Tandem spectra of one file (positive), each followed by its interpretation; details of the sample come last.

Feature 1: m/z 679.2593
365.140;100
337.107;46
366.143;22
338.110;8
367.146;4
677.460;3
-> Tentative formulas, best first: C33H43O15+, score 0.40. It comes off at 8.6 min.

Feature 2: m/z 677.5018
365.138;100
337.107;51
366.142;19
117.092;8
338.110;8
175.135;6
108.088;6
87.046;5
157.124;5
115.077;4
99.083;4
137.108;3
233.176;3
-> Ion formula probably C37H70N2NaO7+. This scan alone may not settle the call. It comes off at 9.0 min.

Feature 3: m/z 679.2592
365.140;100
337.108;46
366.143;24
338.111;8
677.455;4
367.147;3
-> Tentative formulas, best first: C33H43O15+, score 0.38. It comes off at 8.6 min.

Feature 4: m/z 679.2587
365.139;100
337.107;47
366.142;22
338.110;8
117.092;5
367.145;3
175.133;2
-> Tentative formulas, best first: C33H43O15+, score 0.49. It comes off at 9.0 min.

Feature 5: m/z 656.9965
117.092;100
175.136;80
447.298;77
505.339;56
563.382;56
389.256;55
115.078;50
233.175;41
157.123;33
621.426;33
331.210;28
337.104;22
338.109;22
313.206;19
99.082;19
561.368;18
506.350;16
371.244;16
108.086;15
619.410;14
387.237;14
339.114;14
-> No annotation. It comes off at 8.8 min.

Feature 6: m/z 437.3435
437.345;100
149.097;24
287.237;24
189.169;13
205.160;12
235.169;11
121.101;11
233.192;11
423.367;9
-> Composition C30H45O2+; not identified further. This scan alone may not settle the call. It comes off at 9.0 min.
Ranked candidates for C30H44O2 [M+H]+: CC1CCC2(C)CCC3(C)C(=CC(=O)C4C5(C)C=CC(=O)C(C)(C)C5CCC43C)C2C1C (in silico): 12%; CC1(C)CCC2(C)CCC3(C)C(=CC(=O)C4C5(C)C=CC(=O)C(C)(C)C5CCC43C)C2C1 (in silico): 6%; other: 82%

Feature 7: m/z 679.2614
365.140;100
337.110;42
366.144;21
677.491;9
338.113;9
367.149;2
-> Tentative formulas, best first: C33H43O15+, score 0.32. It comes off at 8.1 min.

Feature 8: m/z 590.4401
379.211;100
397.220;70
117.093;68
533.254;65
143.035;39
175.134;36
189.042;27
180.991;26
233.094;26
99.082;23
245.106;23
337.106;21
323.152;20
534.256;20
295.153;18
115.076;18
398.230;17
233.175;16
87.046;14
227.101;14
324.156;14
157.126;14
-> Small ions: 117.093 C6H13O2+, 99.082 C6H11O+. It comes off at 8.3 min.

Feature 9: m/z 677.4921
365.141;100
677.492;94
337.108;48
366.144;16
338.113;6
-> Ion formula probably C38H70NaO8+. This ion alone may not settle the call. It comes off at 8.0 min.

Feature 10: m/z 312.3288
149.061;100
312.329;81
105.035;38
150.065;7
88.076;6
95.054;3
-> Composition C20H42NO+; not identified further. This scan alone may not settle the call. Much of the strong signal is not assigned to this ion. It comes off at 8.9 min.

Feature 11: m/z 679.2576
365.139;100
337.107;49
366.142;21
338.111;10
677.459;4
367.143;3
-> Tentative formulas, best first: C33H43O15+, score 0.35; C31H44NaO15+, score 0.10; C28H43N2O17+, score 0.08. It comes off at 9.2 min.

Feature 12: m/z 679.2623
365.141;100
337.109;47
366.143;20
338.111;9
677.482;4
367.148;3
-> Tentative formulas, best first: C33H43O15+, score 0.29. It comes off at 8.1 min.

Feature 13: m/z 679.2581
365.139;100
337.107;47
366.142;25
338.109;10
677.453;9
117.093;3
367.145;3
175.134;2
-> Tentative formulas, best first: C33H43O15+, score 0.40. It comes off at 9.1 min.

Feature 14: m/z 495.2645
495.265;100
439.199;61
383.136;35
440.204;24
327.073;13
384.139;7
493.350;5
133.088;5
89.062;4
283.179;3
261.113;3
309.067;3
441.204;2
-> Precursor loses C4H8 to 439.199. Composition C30H40O4P+; not identified further. This scan alone may not settle the call. It comes off at 8.0 min.

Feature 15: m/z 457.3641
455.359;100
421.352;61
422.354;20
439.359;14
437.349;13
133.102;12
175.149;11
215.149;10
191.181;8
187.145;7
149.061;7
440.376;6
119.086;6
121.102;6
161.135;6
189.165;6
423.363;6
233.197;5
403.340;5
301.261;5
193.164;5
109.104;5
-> Ion formula probably C30H47O3+. The selected precursor is its M+2 isotope peak. It comes off at 8.1 min.

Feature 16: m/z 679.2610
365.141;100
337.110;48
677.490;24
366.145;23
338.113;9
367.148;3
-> Tentative formulas, best first: C33H43O15+, score 0.30. It comes off at 7.9 min.

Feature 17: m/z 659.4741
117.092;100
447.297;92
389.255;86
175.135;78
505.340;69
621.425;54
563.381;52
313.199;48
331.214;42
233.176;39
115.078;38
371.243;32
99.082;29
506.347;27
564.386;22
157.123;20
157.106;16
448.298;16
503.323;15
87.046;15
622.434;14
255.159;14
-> Small ions: 87.046 C4H7O2+. Tentative formulas, best first: C36H67O10+, score 0.38. It comes off at 8.8 min.

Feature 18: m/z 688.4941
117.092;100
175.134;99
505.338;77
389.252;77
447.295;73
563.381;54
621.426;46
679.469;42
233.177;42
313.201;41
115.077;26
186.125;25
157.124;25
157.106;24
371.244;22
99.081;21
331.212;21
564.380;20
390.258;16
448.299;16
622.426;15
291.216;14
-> No confident match or formula. It comes off at 9.0 min.

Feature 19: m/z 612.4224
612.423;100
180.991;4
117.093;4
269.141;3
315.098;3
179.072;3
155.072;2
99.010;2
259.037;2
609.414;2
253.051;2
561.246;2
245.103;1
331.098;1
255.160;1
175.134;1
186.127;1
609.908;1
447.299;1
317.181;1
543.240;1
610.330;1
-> Small ions: 117.093 C6H13O2+, 99.010 C4H3O3+. Tentative formulas, best first: C30H63NO9P+, score 0.10. It comes off at 8.3 min.

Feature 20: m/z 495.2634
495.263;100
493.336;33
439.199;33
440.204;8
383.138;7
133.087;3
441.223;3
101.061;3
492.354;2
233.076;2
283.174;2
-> Precursor loses C4H8 to 439.199. Composition C30H40O4P+; not identified further. This scan alone may not settle the call. It comes off at 8.1 min.

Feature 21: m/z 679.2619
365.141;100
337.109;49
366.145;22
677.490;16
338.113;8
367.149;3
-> Tentative formulas, best first: C33H43O15+, score 0.42. It comes off at 8.0 min.

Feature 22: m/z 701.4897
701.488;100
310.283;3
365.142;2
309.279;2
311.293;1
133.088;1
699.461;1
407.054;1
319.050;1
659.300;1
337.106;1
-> Ion formula probably C36H70NaO11+. This scan alone may not settle the call. It comes off at 8.5 min.

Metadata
Species: Homo sapiens
Mass spectrometer: maXis
Preparation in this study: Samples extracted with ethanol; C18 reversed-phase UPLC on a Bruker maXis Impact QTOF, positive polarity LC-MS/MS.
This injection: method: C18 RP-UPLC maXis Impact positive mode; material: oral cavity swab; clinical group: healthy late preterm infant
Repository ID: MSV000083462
